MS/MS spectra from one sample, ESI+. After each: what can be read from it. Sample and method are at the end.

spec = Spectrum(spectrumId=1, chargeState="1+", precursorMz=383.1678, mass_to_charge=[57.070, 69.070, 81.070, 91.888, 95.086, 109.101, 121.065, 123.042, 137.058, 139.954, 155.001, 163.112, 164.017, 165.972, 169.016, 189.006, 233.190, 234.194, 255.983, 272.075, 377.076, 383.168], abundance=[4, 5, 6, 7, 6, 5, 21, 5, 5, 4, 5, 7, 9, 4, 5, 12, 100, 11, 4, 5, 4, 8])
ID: Best ion formula, uncertain: C17H28NaO8+. This spectrum alone may not be enough to confirm it. Confidence 0.55. Retention time: 6.5 min.
Peak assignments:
  57.070: C4H9+
  69.070: C5H9+
  81.070: C6H9+
  95.086: C7H11+
  109.101: C8H13+
  121.065: C8H9O+
  123.042: C5H8NaO2+
  137.058: C6H10NaO2+
  163.112: C11H15O+
  383.168: C17H28NaO8+ (precursor)

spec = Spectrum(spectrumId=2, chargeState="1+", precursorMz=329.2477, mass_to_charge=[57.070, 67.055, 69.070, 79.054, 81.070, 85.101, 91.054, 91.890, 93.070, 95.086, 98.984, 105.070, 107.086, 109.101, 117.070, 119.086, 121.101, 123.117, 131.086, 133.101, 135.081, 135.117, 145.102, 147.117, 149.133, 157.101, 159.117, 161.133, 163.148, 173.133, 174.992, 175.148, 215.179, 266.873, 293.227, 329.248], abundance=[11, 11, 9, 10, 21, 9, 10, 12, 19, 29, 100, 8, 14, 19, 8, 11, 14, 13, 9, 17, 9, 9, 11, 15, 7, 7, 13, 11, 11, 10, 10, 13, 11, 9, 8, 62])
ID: The ion is C22H33O2+. Likely class: Fatty Acyls. Confidence 1.00. Retention time: 6.5 min.
Peak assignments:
  57.070: C4H9+
  67.055: C5H7+
  69.070: C5H9+
  79.054: C6H7+
  81.070: C6H9+
  85.101: C6H13+
  91.054: C7H7+
  93.070: C7H9+
  95.086: C7H11+
  105.070: C8H9+
  107.086: C8H11+
  109.101: C8H13+
  117.070: C9H9+
  119.086: C9H11+
  121.101: C9H13+
  123.117: C9H15+
  131.086: C10H11+
  133.101: C10H13+
  135.081: C9H11O+
  135.117: C10H15+
  145.102: C11H13+
  147.117: C11H15+
  149.133: C11H17+
  157.101: C12H13+
  159.117: C12H15+
  161.133: C12H17+
  163.148: C12H19+
  173.133: C13H17+
  175.148: C13H19+
  215.179: C16H23+
  293.227: C22H29+
  329.248: C22H33O2+ (precursor)

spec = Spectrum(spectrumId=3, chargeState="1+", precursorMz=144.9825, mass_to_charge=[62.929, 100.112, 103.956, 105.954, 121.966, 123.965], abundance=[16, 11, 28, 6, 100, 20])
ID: Likely inorganic or metal-containing ion. Confidence 0.80. Retention time: 6.5 min.

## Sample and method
Organism or sample type: Homo sapiens
Acquired on: Q Exactive
Study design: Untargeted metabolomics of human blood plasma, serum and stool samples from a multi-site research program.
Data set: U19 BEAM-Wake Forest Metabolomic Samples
